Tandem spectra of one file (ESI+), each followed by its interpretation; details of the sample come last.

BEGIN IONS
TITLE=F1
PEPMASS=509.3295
245.0482 100 C10H13O5S+
165.0911 76 C10H13O2+
205.1229 28 C13H17O2+
285.0809 20
166.0939 13
246.0519 11
286.0822 7
187.1120 6 C13H15O+
109.1027 5
247.0456 4
137.0986 4
97.1034 4
206.1258 4
95.0881 3
179.1088 3
167.0989 3
159.0820 2
149.0933 2
445.2212 2
136.0874 2
164.0891 2
END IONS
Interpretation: Ion C29H49O5S+, likely [M+H]+ of C29H48O5S; structure open. Elutes at 418 s.
Structure candidates for C29H48O5S [M+H]+, most likely first: Cc1c(C)c2c(c(C)c1OS(=O)(=O)O)CCC(C)(C=CCC(C)CCCC(C)CCCC(C)C)O2 (in silico) 0.10; not listed 0.90

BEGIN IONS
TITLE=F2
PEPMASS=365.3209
211.1484 100 C16H19+ (C11H22 lost)
170.1099 70 C13H14+•
283.2424 65 C21H31+ (C6H10 lost)
169.1017 59 C13H13+ (C14H28 lost)
171.1166 53 C13H15+ (C14H26 lost)
252.1861 45
196.1261 33
365.3191 32 precursor
309.2584 29 C23H33+ (C4H8 lost)
237.1652 28
155.0854 27 C12H11+
183.1166 26 C14H15+ (C13H26 lost)
184.1267 25
197.1312 22
212.1513 21
297.2598 20
145.1005 17 C11H13+
323.2687 17
182.1107 15
223.1481 14 C17H19+ (C10H22 lost)
210.1398 13 C16H18+•
253.1885 13
238.1689 12
143.0855 12 C11H11+
144.0907 11
185.1295 11
284.2461 10
131.0856 9 C10H11+
181.0993 9
295.2438 8
310.2556 8
198.1404 7
141.0684 7
173.1324 6 C13H17+ (C14H24 lost)
129.0675 6
157.1025 6
END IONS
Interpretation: Best ion formula, uncertain: C27H41+. Elutes at 419 s.
Structure candidates, most likely first: Cc1cc2c(c3c1C(C(C)CCCC(C)C)CC3)CCC1CC(O)CCC21C as [M+H-H2O]+ 0.09; Cc1c2c(cc3c1CCC1(C)C3CCC1C(C)CCCC(C)C)C=CCC2 as [M+H]+ 0.05; not listed 0.86

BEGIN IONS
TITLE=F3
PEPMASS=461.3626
165.0911 100 C10H13O2+
205.1222 23 C13H17O2+
203.1079 14 C13H15O2+
81.0720 13
177.0904 12 C11H13O2+
191.1070 12 C12H15O2+
166.0961 12
231.1388 10 C15H19O2+
217.1198 10
203.1454 9
189.0906 8 C12H13O2+
135.1158 8
95.0848 7 C7H11+
69.0708 7 C5H9+
175.1147 7
135.0787 7
111.1181 6
149.0985 6
339.2244 6
113.0970 6 C7H13O+
151.1500 6
171.1202 5
163.1115 5 C11H15O+
119.0882 5
109.1032 5
105.0686 4
176.0803 4
END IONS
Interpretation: [M+H]+ of C29H48O4; a weak lead is 13'-carboxy-alpha-tocopherol, Cc1c(C)c2c(c(C)c1O)CCC(C)(CCCC(C)CCCC(C)CCCC(C)C(=O)O)O2 or something close to it. This scan alone may not settle the call. Elutes at 424 s.
Structure candidates for C29H48O4 [M+H]+, most likely first: 13'-carboxy-alpha-tocopherol, Cc1c(C)c2c(c(C)c1O)CCC(C)(CCCC(C)CCCC(C)CCCC(C)C(=O)O)O2 0.33; CCCC(Oc1c(C)c(C)c2c(c1C)CCC(C)(CCCC(C)CCCC(C)C)O2)C(=O)O 0.03; Cc1c(C)c2c(c(C)c1O)CCC(C)(CCCC(C)CCCC(CCCC(C)C)C(=O)O)O2 (in silico) 0.03; not listed 0.61

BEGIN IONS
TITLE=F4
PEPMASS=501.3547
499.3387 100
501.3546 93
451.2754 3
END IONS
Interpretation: Best ion formula, uncertain: C29H50NaO5+. This scan alone may not settle the call. Elutes at 433 s.

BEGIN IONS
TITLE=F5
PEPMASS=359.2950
135.1167 100 C10H15+
149.1326 71 C11H17+
121.1016 66 C9H13+
163.1482 52 C12H19+ (C12H20O2 lost)
359.2939 48 precursor
93.0703 47 C7H9+
107.0860 45 C8H11+
95.0850 40 C7H11+
109.1012 39 C8H13+
81.0708 31 C6H9+
119.0855 30 C9H11+
133.1005 28 C10H13+
177.1621 27
161.1326 23 C12H17+ (C12H22O2 lost)
147.1174 21 C11H15+
195.1402 20
151.1116 18 C10H15O+
79.0560 17
145.1020 17 C11H13+
187.1470 16
203.1810 16
189.1628 14
181.1189 13
173.1334 13 C13H17+ (C11H22O2 lost)
323.2715 13
136.1211 12
191.1407 12
209.1527 11
94.0745 11
135.0798 11 C9H11O+
159.1174 11 C12H15+
157.1004 10 C12H13+
123.1169 10 C9H15+
167.1045 10
235.1665 10
177.1285 10 C12H17O+ (C12H22O lost)
END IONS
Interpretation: [M+H-H2O]+ of C24H40O3; a weak lead is Lithocholic acid, CC(CCC(=O)O)C1CCC2C3CCC4CC(O)CCC4(C)C3CCC12C or something close to it. Likely class: Steroids and steroid derivatives. Elutes at 436 s.
Structure candidates for C24H40O3 [M+H-H2O]+, most likely first: Lithocholic acid, CC(CCC(=O)O)C1CCC2C3CCC4CC(O)CCC4(C)C3CCC12C 0.47; CC(CCC(=O)O)C1CCC2C3CCC4CCCC(O)C4(C)C3CCC12C 0.04; CC(CCC1CCC2C3CCC4CC(O)CCC4(C)C3CCC12C)C(=O)O 0.03; not listed 0.46

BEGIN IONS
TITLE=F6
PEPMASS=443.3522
165.0909 100 C10H13O2+
151.0755 83 C9H11O2+
203.1080 34
177.0914 30 C11H13O2+
339.2170 29
175.0743 27
181.0867 24 C10H13O3+
189.0923 24
357.2300 20
191.1060 17 C12H15O2+
140.0696 17
163.0754 16 C10H11O2+
175.1070 14
217.1218 14 C14H17O2+
197.0777 13
152.0768 13
137.0970 12 C9H13O+
205.1215 12
95.0863 12 C7H11+
321.2095 10
340.2257 10
179.0732 10
413.3425 9 C28H45O2+ (CH2O lost)
135.0800 9 C9H11O+
97.1014 8 C7H13+
425.3387 8
204.1138 8
137.0589 7
345.2388 7
109.1011 7 C8H13+
149.0975 7
107.0866 7 C8H11+
173.0975 7
83.0867 6 C6H11+
245.1548 6 C16H21O2+ (C13H26O lost)
163.1124 5 C11H15O+
END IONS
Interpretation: Composition C29H47O3+; not identified further. Likely class: Prenol lipids. This scan alone may not settle the call. Elutes at 448 s.
Structure candidates for C29H46O3 [M+H]+, most likely first: CC(C)=CCCC(C)=CCCC(C)=CCCC(C)(O)CCc1c(C)c(O)c(C)c(C)c1O 0.13; CC(C)=CCCC(C)=CCCC(C)=CCCC(C)(O)CCc1c(C)c(C)c(O)c(O)c1C 0.12; CCC(C)=CCCC(C)=CCCC(C)=CCC(C)(O)CCc1c(C)c(O)c(C)c(C)c1O 0.04; not listed 0.71

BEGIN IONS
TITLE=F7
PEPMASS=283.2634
135.1168 100 C10H15+ (C8H20O2 lost)
95.0862 84 C7H11+ (C11H24O2 lost)
93.0701 82 C7H9+ (C11H26O2 lost)
83.0858 74 C6H11+
121.1018 69 C9H13+ (C9H22O2 lost)
97.1018 69 C7H13+ (C11H22O2 lost)
107.0856 67 C8H11+ (C10H24O2 lost)
149.1331 59 C11H17+ (C7H18O2 lost)
81.0707 58 C6H9+
97.0651 49 C6H9O+ (C12H26O lost)
69.0710 48 C5H9+
109.1012 41 C8H13+ (C10H22O2 lost)
163.1481 36
111.0806 34 C7H11O+ (C11H24O lost)
79.0549 33 C6H7+
139.1122 32 C9H15O+ (C9H20O lost)
91.0549 25 C7H7+ (C11H28O2 lost)
125.0961 24 C8H13O+ (C10H22O lost)
177.1645 18
247.2424 17 C18H31+ (2 H2O lost)
153.1280 17 C10H17O+ (C8H18O lost)
67.0548 16 C5H7+
167.1436 15 C11H19O+ (C7H16O lost)
123.1174 14 C9H15+ (C9H20O2 lost)
111.1178 13 C8H15+ (C10H20O2 lost)
136.1207 12
191.1788 11
85.1019 9 C6H13+ (C12H22O2 lost)
108.0887 9
181.1578 9
83.0484 8 C5H7O+
94.0736 7
122.1063 7
99.0810 7 C6H11O+ (C12H24O lost)
71.0863 7 C5H11+
119.0846 6
END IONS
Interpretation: Ion C18H35O2+, likely [M+H]+ of C18H34O2; structure open. Likely class: Fatty Acyls. Elutes at 449 s.

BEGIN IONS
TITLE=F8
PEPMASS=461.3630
165.0910 100 C10H13O2+
163.1120 15 C11H15O+
205.1237 14
166.0942 13
191.1101 12
177.0914 10 C11H13O2+
151.0742 9
149.0932 9
149.1322 9 C11H17+
95.0846 8
109.1013 8 C8H13+
123.1179 6 C9H15+
189.0897 5
203.1055 5
175.1488 4 C13H19+
311.1878 4
123.0785 4
233.1552 4
157.0980 4
121.1011 4
179.1127 4
203.1431 4
146.0706 4
441.3718 4
179.0683 3
425.3320 3
151.1478 3
137.0961 3
181.0864 3
444.3586 3
END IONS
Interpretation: Ion C29H49O4+, likely [M+H]+ of C29H48O4; structure open. Likely class: Prenol lipids. Elutes at 457 s.
Structure candidates for C29H48O4 [M+H]+, most likely first: 13'-carboxy-alpha-tocopherol, Cc1c(C)c2c(c(C)c1O)CCC(C)(CCCC(C)CCCC(C)CCCC(C)C(=O)O)O2 0.47; Cc1c(O)cc2c(c1C)OC(C)(CCCC(C)C(CCC(C)CCCC(C)C)C(=O)O)CC2 0.05; not listed 0.48

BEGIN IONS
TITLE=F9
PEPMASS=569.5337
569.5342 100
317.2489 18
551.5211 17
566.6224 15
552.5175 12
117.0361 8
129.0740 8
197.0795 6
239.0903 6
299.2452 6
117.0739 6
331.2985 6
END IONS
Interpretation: Reads as inorganic or metal-containing ion. This scan alone may not settle the call. Elutes at 519 s.

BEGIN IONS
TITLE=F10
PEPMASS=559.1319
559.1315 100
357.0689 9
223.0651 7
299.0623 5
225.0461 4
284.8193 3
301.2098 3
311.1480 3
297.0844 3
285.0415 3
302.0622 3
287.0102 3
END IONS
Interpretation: Reads as siloxane background ion. This scan alone may not settle the call. Elutes at 520 s.

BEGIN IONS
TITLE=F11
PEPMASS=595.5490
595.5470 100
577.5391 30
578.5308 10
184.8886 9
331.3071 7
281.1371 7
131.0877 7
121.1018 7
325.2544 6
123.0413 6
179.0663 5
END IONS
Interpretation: Neutral losses: H2O to 577.5391. By mass alone: 121.1018 C9H13+. No confident formula. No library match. Elutes at 524 s.

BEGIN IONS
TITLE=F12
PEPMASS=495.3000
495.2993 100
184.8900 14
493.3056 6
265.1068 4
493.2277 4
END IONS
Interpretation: Best ion formula, uncertain: C33H39N2O2+. This scan alone may not settle the call. Elutes at 567 s.

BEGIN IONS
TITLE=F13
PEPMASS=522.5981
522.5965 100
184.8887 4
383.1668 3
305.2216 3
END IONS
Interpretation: Best ion formula, uncertain: C36H76N+. Elutes at 570 s.

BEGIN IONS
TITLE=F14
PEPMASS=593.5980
310.3109 100 C20H40NO+
327.3358 31
311.3142 15
309.3272 15 C20H41N2+
284.8124 10
328.3375 6
282.2751 5
184.8864 5
591.3894 5
80.9512 5
593.5963 4 precursor
END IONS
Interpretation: Best ion formula, uncertain: C38H77N2O2+. The call may need more than this one scan. Elutes at 572 s.
Structure candidates for C38H76N2O2 [M+H]+, most likely first: CCCCCCCCCCCCCCCCCC(=O)NCCNC(=O)CCCCCCCCCCCCCCCCC 0.41; not listed 0.59

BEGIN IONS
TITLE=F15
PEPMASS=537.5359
282.2796 100 C18H36NO+
283.2854 17
299.3058 14 C18H39N2O+
281.2935 13
535.3792 7
300.3040 6
284.8134 5
254.2517 5
184.8870 5
END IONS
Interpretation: [M+H]+ of C34H68N2O2; a weak lead is N-[2-(hexadecanoylamino)ethyl]hexadecanamide, CCCCCCCCCCCCCCCC(=O)NCCNC(=O)CCCCCCCCCCCCCCC or something close to it. This scan alone may not settle the call. Elutes at 579 s.
Structure candidates for C34H68N2O2 [M+H]+, most likely first: N-[2-(hexadecanoylamino)ethyl]hexadecanamide, CCCCCCCCCCCCCCCC(=O)NCCNC(=O)CCCCCCCCCCCCCCC 0.53; not listed 0.47

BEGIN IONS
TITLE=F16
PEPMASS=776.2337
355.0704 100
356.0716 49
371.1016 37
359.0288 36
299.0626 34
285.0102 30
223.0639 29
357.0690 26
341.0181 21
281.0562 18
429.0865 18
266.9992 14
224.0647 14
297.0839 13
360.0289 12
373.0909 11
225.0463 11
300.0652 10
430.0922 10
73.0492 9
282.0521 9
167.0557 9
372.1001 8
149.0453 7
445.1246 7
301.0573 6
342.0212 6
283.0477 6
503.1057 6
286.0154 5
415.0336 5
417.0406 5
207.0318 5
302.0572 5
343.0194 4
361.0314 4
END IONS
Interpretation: Reads as siloxane background ion. Elutes at 609 s.

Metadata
Source: Acinonyx jubatus
Mass spectrometer: maXis
Health: healthy
Time: Pre-transition
Treatment: diet change to new meat diet
Material: feces
Method: C18 positive ESI maXis
Study: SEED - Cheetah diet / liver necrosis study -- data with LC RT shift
